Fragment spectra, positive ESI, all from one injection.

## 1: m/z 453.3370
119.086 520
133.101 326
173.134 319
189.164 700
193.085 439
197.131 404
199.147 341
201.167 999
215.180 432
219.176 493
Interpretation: Assigned ions: 193.085 C11H13O3+, 189.164 C14H21+, 119.086 C9H11+. The ion is C30H45O3+. Eluted at 5.2 min.

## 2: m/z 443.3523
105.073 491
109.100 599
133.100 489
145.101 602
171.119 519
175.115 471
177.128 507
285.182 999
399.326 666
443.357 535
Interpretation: Fragments with one fitting formula: 145.101 C11H13+. Eluted at 5.7 min.

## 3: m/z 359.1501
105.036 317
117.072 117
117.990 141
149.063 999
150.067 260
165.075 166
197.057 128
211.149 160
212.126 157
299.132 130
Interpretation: Tentative composition C20H23O6+. A better scan would help confirm this. Much of the strong signal is not assigned to this ion. Eluted at 5.7 min.

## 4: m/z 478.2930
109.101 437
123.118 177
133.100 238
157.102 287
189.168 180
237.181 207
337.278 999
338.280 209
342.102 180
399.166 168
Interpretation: Fragments: 133.100 C10H13+, 109.101 C8H13+. Tentative composition C23H45NO7P+. Eluted at 5.8 min.

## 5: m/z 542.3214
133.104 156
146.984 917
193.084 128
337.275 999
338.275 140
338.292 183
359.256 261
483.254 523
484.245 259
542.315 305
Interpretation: Probably LPC 18:2, C26H50NO7P, as [M+Na]+. Eluted at 5.8 min.

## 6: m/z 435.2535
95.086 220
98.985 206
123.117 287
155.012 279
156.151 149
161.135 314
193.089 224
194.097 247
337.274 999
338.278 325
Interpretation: Fragments with one fitting formula: 123.117 C9H15+, 95.086 C7H11+. Eluted at 6.1 min.

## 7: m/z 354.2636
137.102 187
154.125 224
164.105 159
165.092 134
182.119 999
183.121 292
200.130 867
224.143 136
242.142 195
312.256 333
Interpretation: The ion is C20H36NO4+. A better scan would help confirm this. Eluted at 6.1 min.

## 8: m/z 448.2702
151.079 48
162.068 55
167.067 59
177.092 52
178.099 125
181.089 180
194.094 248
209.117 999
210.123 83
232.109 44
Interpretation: Tentative composition C25H38NO6+. Eluted at 6.2 min.

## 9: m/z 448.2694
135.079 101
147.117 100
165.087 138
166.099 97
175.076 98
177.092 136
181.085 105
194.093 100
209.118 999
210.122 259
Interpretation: Peaks explained: 209.118 C12H17O3+, 181.085 C10H13O3+, 175.076 C11H11O2+, 147.117 C11H15+. Tentative composition C25H38NO6+. Eluted at 6.2 min.

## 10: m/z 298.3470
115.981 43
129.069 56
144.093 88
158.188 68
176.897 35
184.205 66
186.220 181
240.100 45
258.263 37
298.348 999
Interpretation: Fragment formulas: 186.220 C12H28N+, 184.205 C12H26N+. Tentative composition C20H44N+. Eluted at 6.3 min.

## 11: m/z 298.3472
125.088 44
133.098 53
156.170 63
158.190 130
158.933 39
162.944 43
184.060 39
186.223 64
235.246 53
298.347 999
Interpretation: Tentative composition C20H44N+. Eluted at 6.4 min.

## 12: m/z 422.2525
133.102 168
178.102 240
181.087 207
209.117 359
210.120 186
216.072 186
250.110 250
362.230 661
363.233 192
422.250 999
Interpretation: Mass differences fit C2H4O2 to 362.230. Eluted at 6.4 min.

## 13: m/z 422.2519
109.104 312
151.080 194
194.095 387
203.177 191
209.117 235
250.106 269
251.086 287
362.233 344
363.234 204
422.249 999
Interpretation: Mass differences fit C2H4O2 to 362.233. Eluted at 6.4 min.

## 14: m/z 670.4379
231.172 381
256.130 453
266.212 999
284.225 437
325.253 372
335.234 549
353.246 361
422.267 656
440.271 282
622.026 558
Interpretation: Assigned ions: 422.267 C22H36N3O5+, 266.212 C16H28NO2+. [M+H]+ of C33H59N5O9; a weak lead is Stephensiolide I, CCCCCCCCCCCC(=O)NC1C(=O)NC(CO)C(=O)NC(CO)C(=O)NC(C(C)C)C(=O)NC(C(C)CC)C(=O)OC1C or something close to it. Eluted at 6.4 min.
Chance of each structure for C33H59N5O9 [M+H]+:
0.27 Stephensiolide I, CCCCCCCCCCCC(=O)NC1C(=O)NC(CO)C(=O)NC(CO)C(=O)NC(C(C)C)C(=O)NC(C(C)CC)C(=O)OC1C
0.73 not listed

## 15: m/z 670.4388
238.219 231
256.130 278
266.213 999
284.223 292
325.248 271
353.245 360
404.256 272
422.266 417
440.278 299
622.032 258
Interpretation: [M+H]+ of C33H59N5O9; a weak lead is Stephensiolide I, CCCCCCCCCCCC(=O)NC1C(=O)NC(CO)C(=O)NC(CO)C(=O)NC(C(C)C)C(=O)NC(C(C)CC)C(=O)OC1C or something close to it. Likely class: Peptidomimetics. Eluted at 6.5 min.
Chance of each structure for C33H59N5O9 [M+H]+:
0.27 Stephensiolide I, CCCCCCCCCCCC(=O)NC1C(=O)NC(CO)C(=O)NC(CO)C(=O)NC(C(C)C)C(=O)NC(C(C)CC)C(=O)OC1C
0.73 not listed

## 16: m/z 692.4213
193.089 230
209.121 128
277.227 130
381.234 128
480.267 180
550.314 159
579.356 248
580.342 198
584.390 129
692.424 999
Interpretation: C33H59N5NaO9+; most likely C33H59N5O9 as [M+Na]+. No structure assigned. A better scan would help confirm this. Eluted at 6.5 min.
Chance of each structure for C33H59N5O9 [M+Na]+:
0.34 Stephensiolide I, CCCCCCCCCCCC(=O)NC1C(=O)NC(CO)C(=O)NC(CO)C(=O)NC(C(C)C)C(=O)NC(C(C)CC)C(=O)OC1C
0.66 not listed

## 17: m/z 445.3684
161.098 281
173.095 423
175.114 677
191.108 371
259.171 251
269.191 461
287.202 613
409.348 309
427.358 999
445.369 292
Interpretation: Mass differences fit H2O to 427.358, 2 H2O to 409.348. Tentative composition C29H49O3+. A better scan would help confirm this. Eluted at 6.6 min.

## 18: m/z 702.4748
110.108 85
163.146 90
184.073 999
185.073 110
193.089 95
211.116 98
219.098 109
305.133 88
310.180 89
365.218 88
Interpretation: Tentative composition C37H69NO9P+. Eluted at 6.7 min.

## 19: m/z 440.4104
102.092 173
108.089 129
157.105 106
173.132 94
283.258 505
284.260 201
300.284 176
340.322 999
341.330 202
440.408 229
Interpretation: C27H54NO3+; most likely C27H53NO3 as [M+H]+. No structure assigned. A better scan would help confirm this. Eluted at 6.7 min.
Chance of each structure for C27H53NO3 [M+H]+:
0.18 CCCCCCCCCCCCCCCC(=O)OCCN1C(C)(C)CC(O)CC1(C)C (in silico)
0.82 not listed

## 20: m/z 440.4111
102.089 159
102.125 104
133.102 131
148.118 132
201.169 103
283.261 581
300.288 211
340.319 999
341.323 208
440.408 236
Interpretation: C27H54NO3+; most likely C27H53NO3 as [M+H]+. No structure assigned. A better scan would help confirm this. Eluted at 6.7 min.
Chance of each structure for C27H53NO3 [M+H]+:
0.16 CCCCCCCCCCCCCCCC(=O)OCCN1C(C)(C)CC(O)CC1(C)C (in silico)
0.84 not listed

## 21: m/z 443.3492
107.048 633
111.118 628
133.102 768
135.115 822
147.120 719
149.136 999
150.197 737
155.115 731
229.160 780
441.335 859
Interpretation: Tentative composition C29H47O3+. A better scan would help confirm this. Much of the strong signal is not assigned to this ion. Eluted at 6.9 min.

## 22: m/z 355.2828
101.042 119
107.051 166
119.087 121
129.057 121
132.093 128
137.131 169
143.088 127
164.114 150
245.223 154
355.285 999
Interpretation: A weak lead: MG 18:2, C21H38O4, [M+H]+. Eluted at 7.0 min.

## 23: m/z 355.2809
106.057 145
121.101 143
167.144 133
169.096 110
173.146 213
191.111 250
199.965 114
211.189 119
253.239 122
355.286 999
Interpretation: Tentative composition C21H39O4+. A better scan would help confirm this. Eluted at 7.0 min.

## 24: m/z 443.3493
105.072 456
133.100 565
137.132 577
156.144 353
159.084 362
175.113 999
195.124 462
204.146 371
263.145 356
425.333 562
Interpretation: Tentative composition C29H47O3+. Eluted at 7.0 min.

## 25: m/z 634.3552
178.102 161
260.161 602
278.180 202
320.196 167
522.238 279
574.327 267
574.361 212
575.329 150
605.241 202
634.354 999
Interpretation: Tentative composition C30H48N7O8+. This spectrum alone may not be enough to confirm it. Eluted at 7.0 min.

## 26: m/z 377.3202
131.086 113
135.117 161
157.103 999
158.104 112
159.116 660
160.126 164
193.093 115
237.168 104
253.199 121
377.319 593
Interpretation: Tentative composition C28H41+. A better scan would help confirm this. Eluted at 7.2 min.

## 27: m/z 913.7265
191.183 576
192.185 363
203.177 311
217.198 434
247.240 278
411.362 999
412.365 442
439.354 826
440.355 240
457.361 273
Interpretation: The ion is C60H97O6+. A better scan would help confirm this. Much of the strong signal is not assigned to this ion. Eluted at 7.3 min.

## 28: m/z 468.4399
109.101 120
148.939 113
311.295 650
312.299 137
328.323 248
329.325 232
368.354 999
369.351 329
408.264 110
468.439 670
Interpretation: Main product ions: 368.354 C23H46NO2+, 311.295 C20H39O2+. Tentative composition C29H58NO3+. Eluted at 7.3 min.

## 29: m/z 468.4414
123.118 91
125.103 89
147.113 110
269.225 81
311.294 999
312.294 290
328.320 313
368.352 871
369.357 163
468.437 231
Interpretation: Fragment formulas: 368.352 C23H46NO2+, 328.320 C20H42NO2+, 311.294 C20H39O2+. [M+H]+ of C29H57NO3; a weak lead is CCCCCCCCCCCCCCCCCC(=O)OCCN1C(C)(C)CC(O)CC1(C)C or something close to it. Eluted at 7.4 min.
Chance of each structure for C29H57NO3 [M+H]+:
0.56 CCCCCCCCCCCCCCCCCC(=O)OCCN1C(C)(C)CC(O)CC1(C)C
0.44 not listed

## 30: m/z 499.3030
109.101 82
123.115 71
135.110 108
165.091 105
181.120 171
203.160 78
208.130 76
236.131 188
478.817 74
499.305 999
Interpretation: Fragments with one fitting formula: 109.101 C8H13+. Eluted at 7.5 min.

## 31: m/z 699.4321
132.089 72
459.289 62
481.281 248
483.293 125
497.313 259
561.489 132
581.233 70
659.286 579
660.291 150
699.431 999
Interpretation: No annotation. Eluted at 7.6 min.

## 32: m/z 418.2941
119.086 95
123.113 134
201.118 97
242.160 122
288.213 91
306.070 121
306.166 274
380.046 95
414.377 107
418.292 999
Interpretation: Tentative composition C23H41NNaO4+. This ion alone may not settle the call. Eluted at 7.7 min.

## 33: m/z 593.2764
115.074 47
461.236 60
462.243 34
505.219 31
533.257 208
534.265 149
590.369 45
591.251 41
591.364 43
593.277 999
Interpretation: Mass differences fit C2H4O2 to 533.257, C5H8O4 to 461.236. Eluted at 7.7 min.

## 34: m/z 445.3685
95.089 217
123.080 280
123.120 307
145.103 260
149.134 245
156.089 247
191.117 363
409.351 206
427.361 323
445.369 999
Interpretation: Tentative composition C29H49O3+. A better scan would help confirm this. Much of the strong signal is not assigned to this ion. Eluted at 7.8 min.

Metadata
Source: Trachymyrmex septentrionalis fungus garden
Mass spectrometer: maXis
This injection: extract: DCM:MeOH 2:1; method: C18 UHPLC, maXis Q-TOF ESI; material: fungus garden
Project: 20180213 NSF FGA metadata MassIVE
